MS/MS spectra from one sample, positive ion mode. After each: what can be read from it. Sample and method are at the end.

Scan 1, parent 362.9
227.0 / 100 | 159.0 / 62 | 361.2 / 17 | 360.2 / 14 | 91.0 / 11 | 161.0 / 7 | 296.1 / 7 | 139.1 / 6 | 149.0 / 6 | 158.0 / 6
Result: Reads as inorganic or metal-containing ion. Confidence 0.80. Retention 718 s.

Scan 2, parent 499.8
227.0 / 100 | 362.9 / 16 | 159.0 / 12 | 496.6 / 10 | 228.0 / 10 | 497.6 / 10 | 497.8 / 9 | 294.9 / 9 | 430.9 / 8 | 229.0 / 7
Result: Reads as inorganic or metal-containing ion. Confidence 0.80. Retention 710 s.

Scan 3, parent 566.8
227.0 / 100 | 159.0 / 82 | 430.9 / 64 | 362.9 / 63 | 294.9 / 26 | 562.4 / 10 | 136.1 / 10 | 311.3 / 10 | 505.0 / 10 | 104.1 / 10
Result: Reads as inorganic or metal-containing ion. This scan alone may not settle the call. Confidence 0.50. Retention 737 s.

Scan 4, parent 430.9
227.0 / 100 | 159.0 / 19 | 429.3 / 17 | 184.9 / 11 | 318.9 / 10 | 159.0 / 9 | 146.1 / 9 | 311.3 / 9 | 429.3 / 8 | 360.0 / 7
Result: Reads as inorganic or metal-containing ion. This scan alone may not settle the call. Confidence 0.75. Retention 622 s.

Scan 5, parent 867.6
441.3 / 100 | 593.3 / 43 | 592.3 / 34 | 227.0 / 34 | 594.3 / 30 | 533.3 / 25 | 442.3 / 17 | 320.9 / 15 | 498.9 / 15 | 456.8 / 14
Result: Best ion formula, uncertain: C46H91O14+. Another ion of the same compound would help confirm this. Retention 647 s.

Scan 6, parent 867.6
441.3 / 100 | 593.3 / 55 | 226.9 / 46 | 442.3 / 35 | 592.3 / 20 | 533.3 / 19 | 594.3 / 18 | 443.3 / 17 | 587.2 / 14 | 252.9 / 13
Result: Best ion formula, uncertain: C46H91O14+. Another ion of the same compound would help confirm this. Retention 650 s.

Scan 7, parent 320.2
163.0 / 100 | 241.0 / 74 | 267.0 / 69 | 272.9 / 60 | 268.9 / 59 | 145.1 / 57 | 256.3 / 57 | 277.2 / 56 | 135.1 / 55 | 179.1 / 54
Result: Best ion formula, uncertain: C19H30NO3+. Retention 288 s.

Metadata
Species: Cyanobacteria
MS platform: maXis
Preparation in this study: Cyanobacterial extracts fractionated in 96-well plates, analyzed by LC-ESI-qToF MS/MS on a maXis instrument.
Run details: method: LC-ESI-qToF MS/MS, maXis
Project: Cyanobacteria
Repository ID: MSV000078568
